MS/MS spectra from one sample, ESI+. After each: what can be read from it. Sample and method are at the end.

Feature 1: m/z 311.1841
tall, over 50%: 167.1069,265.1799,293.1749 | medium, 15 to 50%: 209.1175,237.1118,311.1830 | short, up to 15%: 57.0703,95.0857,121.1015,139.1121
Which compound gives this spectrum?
Main product ions: 293.1749 C17H25O4+, 265.1799 C16H25O3+, 209.1175 C12H17O3+, 167.1069 C10H15O2+. Likely formula C17H26O5 ([M+H]+, ion C17H27O5+). Retention time: 4.8 min.

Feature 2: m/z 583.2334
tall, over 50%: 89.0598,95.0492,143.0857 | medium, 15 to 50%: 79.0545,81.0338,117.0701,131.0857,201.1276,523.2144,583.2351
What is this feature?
Ion formula probably C26H40NaO13+. This scan alone may not settle the call. Retention time: 4.7 min.

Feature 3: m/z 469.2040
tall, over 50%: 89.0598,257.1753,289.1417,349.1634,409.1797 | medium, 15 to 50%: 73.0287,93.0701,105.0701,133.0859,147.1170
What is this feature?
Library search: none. Candidate ion formulas, none certain: C21H34NaO10+ (score 0.41, explains 94%). Mass differences fit C6H12O6 to 289.1417. Small ions: 147.1170 C11H15+, 105.0701 C8H9+, 93.0701 C7H9+, 89.0598 C4H9O2+, 73.0287 C3H5O2+. Possible markers: 89.0598 (polyethylene glycol unit). Retention time: 4.8 min.

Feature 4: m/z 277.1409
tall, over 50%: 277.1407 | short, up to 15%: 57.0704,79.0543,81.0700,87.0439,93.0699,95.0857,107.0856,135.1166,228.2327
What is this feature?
Likely formula C14H22O4 ([M+Na]+, ion C14H22NaO4+). This scan alone may not settle the call. Retention time: 4.8 min.

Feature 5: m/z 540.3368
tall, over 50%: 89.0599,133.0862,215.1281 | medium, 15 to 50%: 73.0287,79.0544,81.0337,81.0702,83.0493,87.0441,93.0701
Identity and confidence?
Likely formula C25H46O11 ([M+NH4]+, ion C25H50NO11+). This scan alone may not settle the call. Retention time: 4.7 min.

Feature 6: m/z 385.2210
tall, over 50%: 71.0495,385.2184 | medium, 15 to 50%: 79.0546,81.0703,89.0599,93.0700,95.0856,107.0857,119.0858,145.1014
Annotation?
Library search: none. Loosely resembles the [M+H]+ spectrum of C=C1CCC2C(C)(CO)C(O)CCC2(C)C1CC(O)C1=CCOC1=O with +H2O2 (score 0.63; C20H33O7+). Candidate ion formulas, none certain: C20H33O7+ (score 0.48, explains 100%). Small ions: 145.1014 C11H13+, 89.0599 C4H9O2+, 81.0703 C6H9+, 79.0546 C6H7+, 71.0495 C4H7O+. Possible markers: 89.0599 (polyethylene glycol unit). Retention time: 4.8 min.

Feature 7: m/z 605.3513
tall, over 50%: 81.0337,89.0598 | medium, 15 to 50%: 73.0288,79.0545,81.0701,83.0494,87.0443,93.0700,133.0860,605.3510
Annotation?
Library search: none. Candidate ion formulas, none certain: C30H53O12+ (score 0.19, explains 96%). Small ions: 89.0598 C4H9O2+, 87.0443 C4H7O2+, 83.0494 C5H7O+, 81.0337 C5H5O+, 79.0545 C6H7+. Possible markers: 89.0598 (polyethylene glycol unit). Retention time: 4.9 min.

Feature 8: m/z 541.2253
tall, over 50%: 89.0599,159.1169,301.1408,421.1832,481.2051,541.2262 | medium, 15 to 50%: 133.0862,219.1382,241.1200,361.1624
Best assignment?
Fragments: 481.2051 C22H34NaO10+, 421.1832 C20H30NaO8+, 159.1169 C12H15+, 89.0599 C4H9O2+. Ion formula probably C24H38NaO12+. Retention time: 4.8 min.

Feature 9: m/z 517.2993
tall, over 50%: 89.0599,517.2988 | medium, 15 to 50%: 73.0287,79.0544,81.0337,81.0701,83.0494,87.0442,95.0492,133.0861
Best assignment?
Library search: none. Candidate ion formulas, none certain: C26H45O10+ (score 0.31, explains 100%). Small ions: 89.0599 C4H9O2+, 87.0442 C4H7O2+, 83.0494 C5H7O+, 79.0544 C6H7+, 73.0287 C3H5O2+. Possible markers: 89.0599 (polyethylene glycol unit). Retention time: 4.8 min.

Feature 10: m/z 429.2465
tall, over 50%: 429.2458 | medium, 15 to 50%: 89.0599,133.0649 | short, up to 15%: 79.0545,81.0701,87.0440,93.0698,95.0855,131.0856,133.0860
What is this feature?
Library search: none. Formula: undetermined. Small ions: 95.0855 C7H11+, 93.0698 C7H9+, 89.0599 C4H9O2+, 87.0440 C4H7O2+, 81.0701 C6H9+. Possible markers: 89.0599 (polyethylene glycol unit). Retention time: 4.8 min.

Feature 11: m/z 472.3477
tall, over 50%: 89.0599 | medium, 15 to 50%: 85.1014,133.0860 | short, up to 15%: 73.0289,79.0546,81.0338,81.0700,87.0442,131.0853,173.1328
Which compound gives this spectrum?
Ion formula probably C22H50NO9+. This spectrum alone may not be enough to confirm it. Retention time: 4.7 min.
Ranked candidates for C22H46O9 [M+NH4]+: CCCCCCOCCOCCOCCOCCOCCOCCOCCOCCO (0.10); CCC(C)CCOCCOCCOCCOCCOCCOCCOCCOCCO (0.04); none of these (0.86)

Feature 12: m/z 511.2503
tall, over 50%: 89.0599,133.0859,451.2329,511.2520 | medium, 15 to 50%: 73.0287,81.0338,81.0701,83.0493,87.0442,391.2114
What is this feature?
Ion formula probably C22H35N6O8+. This spectrum alone may not be enough to confirm it. Retention time: 4.8 min.

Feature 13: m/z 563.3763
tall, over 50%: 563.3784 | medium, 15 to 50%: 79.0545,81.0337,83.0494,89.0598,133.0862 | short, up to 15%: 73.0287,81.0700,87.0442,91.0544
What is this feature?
[M+Na]+ of C27H56O10, probably PPG (9), CC(O)COC(C)COC(C)COC(C)COC(C)COC(C)COC(C)COC(C)COC(C)CO. This ion alone may not settle the call. Retention time: 4.9 min.

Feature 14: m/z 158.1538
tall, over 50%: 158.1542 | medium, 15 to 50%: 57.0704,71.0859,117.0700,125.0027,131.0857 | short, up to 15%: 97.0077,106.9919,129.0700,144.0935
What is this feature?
Fragments: 71.0859 C5H11+, 57.0704 C4H9+. The ion is C9H20NO+. Retention time: 4.8 min.

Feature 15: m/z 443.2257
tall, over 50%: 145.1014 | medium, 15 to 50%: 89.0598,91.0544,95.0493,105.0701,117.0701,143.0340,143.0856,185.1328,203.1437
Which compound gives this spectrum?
Fragment formulas: 203.1437 C14H19O+, 185.1328 C14H17+, 145.1014 C11H13+, 143.0856 C11H11+, 117.0701 C9H9+, 95.0493 C6H7O+. Likely formula C22H34O9 ([M+H]+, ion C22H35O9+). Retention time: 4.9 min.

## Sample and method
Species: Homo sapiens
Mass spectrometer: Q Exactive
Method: C18 RP-UHPLC Q Exactive positive
Extract: 100% water
Material: feces
Swab type: S1
Title: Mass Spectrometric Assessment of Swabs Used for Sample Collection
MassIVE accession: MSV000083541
